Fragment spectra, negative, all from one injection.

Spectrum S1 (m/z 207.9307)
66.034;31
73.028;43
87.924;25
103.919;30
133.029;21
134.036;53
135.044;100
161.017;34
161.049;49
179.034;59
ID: No annotation. The spectrum may be mixed. It comes off at 7.1 min. CE 40.

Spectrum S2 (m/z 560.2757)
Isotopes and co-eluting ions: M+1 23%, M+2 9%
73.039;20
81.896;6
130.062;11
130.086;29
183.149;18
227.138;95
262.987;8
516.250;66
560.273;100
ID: Best ion formula, uncertain: C24H42N5O8S-. It comes off at 7.8 min. CE 40.

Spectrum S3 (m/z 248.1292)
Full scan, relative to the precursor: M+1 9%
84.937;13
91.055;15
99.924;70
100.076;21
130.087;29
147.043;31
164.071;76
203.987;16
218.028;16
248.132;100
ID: By mass alone: 130.087 C6H12NO2-, 91.055 C7H7-. It comes off at 7.8 min. CE 40.

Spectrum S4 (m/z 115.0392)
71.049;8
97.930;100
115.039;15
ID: Likely formula C5H8O3 ([M-H]-, ion C5H7O3-). The spectrum may be mixed. It comes off at 7.3 min. CE 40.

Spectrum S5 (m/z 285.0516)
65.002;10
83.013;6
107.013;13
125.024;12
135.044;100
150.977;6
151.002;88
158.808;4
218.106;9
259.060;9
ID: By mass alone: 83.013 C4H3O2-. Ranked ion formulas (unconfirmed): C12H14O6P- (75% of fragment height). It comes off at 7.6 min. CE 40.

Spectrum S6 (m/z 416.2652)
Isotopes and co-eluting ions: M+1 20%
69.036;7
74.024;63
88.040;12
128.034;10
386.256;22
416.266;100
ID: By mass alone: 128.034 C5H6NO3-, 88.040 C3H6NO2-, 74.024 C2H4NO2-. Commonly read as 74.024 (glycinate), though other structures fit. It comes off at 7.8 min. CE 40.

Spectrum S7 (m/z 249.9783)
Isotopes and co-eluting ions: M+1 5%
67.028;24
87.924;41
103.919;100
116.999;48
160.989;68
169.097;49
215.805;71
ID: Likely iron adduct ion: FeC7H6N4O3-. It comes off at 7.2 min. CE 40.

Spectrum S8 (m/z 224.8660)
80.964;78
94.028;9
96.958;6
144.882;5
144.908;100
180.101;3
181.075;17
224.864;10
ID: Likely inorganic or metal-containing ion. The spectrum may be mixed. It comes off at 7.8 min. CE 40.

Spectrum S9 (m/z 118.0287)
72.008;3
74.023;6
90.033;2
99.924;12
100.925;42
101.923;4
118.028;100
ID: Not annotated. The spectrum may be mixed. It comes off at 7.1 min. CE 40.

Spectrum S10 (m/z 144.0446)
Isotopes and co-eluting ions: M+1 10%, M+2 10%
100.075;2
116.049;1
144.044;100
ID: Neutral losses: CO to 116.049. Best ion formula, uncertain: C9H6NO-. It comes off at 7.7 min. CE 40.

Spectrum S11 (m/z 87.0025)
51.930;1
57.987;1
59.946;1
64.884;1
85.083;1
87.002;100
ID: Likely inorganic or metal-containing ion. The spectrum may be mixed. It comes off at 7.7 min. CE 40.

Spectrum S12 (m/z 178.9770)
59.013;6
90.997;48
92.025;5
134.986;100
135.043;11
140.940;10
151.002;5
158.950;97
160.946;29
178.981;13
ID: Likely inorganic or metal-containing ion. The spectrum may be mixed. It comes off at 7.1 min. CE 40.

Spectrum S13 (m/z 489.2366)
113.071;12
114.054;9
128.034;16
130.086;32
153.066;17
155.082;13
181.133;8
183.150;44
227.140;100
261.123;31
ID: By mass alone: 128.034 C5H6NO3-, 113.071 C5H9N2O-. Ranked ion formulas (unconfirmed): C22H38N2O8P- (100% of fragment height); C29H33N2O5- (92% of fragment height). The spectrum may be mixed. It comes off at 7.8 min. CE 40.

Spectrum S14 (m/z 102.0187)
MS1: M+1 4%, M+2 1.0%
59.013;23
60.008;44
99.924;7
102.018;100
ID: Neutral losses: C2H2O to 60.008, HNCO to 59.013. Best ion formula, uncertain: C3H4NO3-. It comes off at 7.6 min. CE 40.

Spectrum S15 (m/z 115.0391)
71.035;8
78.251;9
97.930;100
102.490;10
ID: Ion formula C5H7O3-; adduct and structure open. This scan alone may not settle the call. The spectrum may be mixed. It comes off at 7.7 min. CE 40.

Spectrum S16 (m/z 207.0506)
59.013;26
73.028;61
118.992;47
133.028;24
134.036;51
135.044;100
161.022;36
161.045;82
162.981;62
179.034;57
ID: Neutral losses: CH2O2 to 161.045. Fragments: 161.045 C6H9O5-, 73.028 C3H5O2-. Best ion formula, uncertain: C7H11O7-. The spectrum may be mixed. It comes off at 7.8 min. CE 40.

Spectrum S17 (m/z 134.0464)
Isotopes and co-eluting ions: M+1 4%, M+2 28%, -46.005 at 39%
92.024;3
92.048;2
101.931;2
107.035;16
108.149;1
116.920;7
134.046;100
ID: Neutral losses: HCN to 107.035. Ion formula C5H4N5-; adduct and structure open. This scan alone may not settle the call. It comes off at 7.8 min. CE 40.

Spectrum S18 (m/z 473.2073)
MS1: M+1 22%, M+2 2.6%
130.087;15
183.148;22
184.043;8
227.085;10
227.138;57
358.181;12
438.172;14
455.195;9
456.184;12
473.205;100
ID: Likely magnesium adduct ion: MgC18H33N4O9-. It comes off at 7.8 min. CE 40.

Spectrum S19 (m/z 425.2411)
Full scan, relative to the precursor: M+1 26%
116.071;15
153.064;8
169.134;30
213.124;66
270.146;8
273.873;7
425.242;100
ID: By mass alone: 169.134 C9H17N2O-, 116.071 C5H10NO2-. It comes off at 7.8 min. CE 40.

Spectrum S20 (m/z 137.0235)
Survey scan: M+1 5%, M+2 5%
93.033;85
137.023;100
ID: Neutral losses: CO2 to 93.033. Likely formula C7H6O3 ([M-H]-, ion C7H5O3-). This scan alone may not settle the call. It comes off at 7.9 min. CE 40.

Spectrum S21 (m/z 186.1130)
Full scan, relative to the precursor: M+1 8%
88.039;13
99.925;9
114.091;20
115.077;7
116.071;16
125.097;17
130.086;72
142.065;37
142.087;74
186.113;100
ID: Best ion formula, uncertain: C9H16NO3-. This spectrum alone may not be enough to confirm it. It comes off at 7.9 min. CE 40.
Candidates for C9H17NO3 [M-H]-, with the chance of each: 0.07 CC(CC=O)NC(C(=O)O)C(C)C (in silico) | 0.06 2-[(3-hydroxycyclobutyl)amino]-3-methylbutanoic acid, CC(C)C(NC1CC(O)C1)C(=O)O | 0.87 other

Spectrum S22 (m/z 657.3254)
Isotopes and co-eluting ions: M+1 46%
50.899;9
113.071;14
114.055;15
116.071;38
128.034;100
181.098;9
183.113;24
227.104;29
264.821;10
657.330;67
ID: By mass alone: 128.034 C5H6NO3-, 116.071 C5H10NO2-, 114.055 C5H8NO2-. It comes off at 7.8 min. CE 40.

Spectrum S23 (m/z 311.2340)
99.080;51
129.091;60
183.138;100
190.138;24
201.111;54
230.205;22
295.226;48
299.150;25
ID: Peaks explained: 183.138 C11H19O2-, 129.091 C7H13O2-, 99.080 C6H11O-. Best ion formula, uncertain: C17H31N2O3-. It comes off at 7.6 min. CE 40.

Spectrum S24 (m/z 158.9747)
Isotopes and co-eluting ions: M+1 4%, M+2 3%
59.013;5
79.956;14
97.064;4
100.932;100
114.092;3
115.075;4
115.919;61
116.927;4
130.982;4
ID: Likely inorganic or metal-containing ion. It comes off at 7.8 min. CE 40.

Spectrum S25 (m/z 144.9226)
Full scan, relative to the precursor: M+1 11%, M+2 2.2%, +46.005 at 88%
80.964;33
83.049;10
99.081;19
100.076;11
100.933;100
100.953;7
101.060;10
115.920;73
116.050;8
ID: Likely inorganic or metal-containing ion. It comes off at 7.9 min. CE 40.

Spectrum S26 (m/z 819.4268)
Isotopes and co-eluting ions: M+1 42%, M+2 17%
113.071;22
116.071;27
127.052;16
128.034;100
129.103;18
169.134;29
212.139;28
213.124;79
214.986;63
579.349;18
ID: Likely formula C38H60N8O12 ([M-H]-, ion C38H59N8O12-). Class: Polypeptides. It comes off at 7.8 min. CE 40.

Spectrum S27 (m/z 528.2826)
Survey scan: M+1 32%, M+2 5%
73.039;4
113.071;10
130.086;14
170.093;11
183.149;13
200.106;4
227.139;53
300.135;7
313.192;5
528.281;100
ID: Assigned ions: 313.192 C24H25-, 227.139 C11H19N2O3-, 183.149 C10H19N2O-, 170.093 C7H12N3O2-, 130.086 C6H12NO2-, 113.071 C5H9N2O-. [M-H]- of C27H39N5O6; a weak lead is CCC(C)C(NC(=O)C1CCCN1C(=O)C(Cc1ccccc1)NC(=O)C1CCCN1C(=O)CN)C(=O)O or something close to it. Class: Polypeptides. It comes off at 7.8 min. CE 40.
Candidates for C27H39N5O6 [M-H]-, with the chance of each: 0.16 CC(C)CC(NC(=O)C1CCCN1C(=O)C(Cc1ccccc1)NC(=O)C1CCCN1C(=O)CN)C(=O)O | 0.08 CCC(C)C(NC(=O)C1CCCN1C(=O)C(Cc1ccccc1)NC(=O)C1CCCN1C(=O)CN)C(=O)O | 0.76 other

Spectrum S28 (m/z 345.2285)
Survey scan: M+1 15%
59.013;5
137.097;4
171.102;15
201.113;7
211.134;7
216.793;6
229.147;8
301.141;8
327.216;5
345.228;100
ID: Neutral losses: H2O to 327.216. Likely formula C18H34O6 ([M-H]-, ion C18H33O6-). It comes off at 7.8 min. CE 40.

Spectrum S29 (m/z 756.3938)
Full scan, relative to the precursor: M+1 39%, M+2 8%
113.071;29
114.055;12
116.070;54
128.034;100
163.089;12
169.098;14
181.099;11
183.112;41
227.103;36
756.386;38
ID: Likely formula C37H55N7O10 ([M-H]-, ion C37H54N7O10-). It comes off at 7.8 min. CE 40.

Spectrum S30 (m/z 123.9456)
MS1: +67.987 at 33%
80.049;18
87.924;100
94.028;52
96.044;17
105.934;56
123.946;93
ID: Likely inorganic or metal-containing ion. It comes off at 7.2 min. CE 40.

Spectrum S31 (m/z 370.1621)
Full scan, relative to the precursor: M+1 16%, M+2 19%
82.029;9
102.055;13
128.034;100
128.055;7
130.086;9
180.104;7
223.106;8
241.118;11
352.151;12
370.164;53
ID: Neutral losses: H2O to 352.151, C5H7NO3 to 241.118. By mass alone: 128.034 C5H6NO3-, 102.055 C4H8NO2-, 82.029 C4H4NO-. Ranked ion formulas (unconfirmed): C16H24N3O7- (84% of fragment height). The first would be C16H25N3O7 as [M-H]-. It comes off at 7.8 min. CE 40.

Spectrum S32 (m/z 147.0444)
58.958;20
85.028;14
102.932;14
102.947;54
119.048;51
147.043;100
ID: Neutral losses: CO to 119.048. Best ion formula, uncertain: C9H7O2-. May be an in-source fragment. The spectrum may be mixed. It comes off at 7.8 min. CE 40.

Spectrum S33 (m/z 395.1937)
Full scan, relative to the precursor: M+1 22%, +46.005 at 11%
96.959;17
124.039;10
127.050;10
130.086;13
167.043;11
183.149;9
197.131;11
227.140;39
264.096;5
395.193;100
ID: Best ion formula, uncertain: C18H27N4O6-. This spectrum alone may not be enough to confirm it. It comes off at 7.8 min. CE 40.

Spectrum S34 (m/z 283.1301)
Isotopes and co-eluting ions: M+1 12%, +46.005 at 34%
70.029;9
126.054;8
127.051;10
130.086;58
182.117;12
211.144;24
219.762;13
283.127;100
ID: Best ion formula, uncertain: C13H19N2O5-. It comes off at 7.8 min. CE 40.
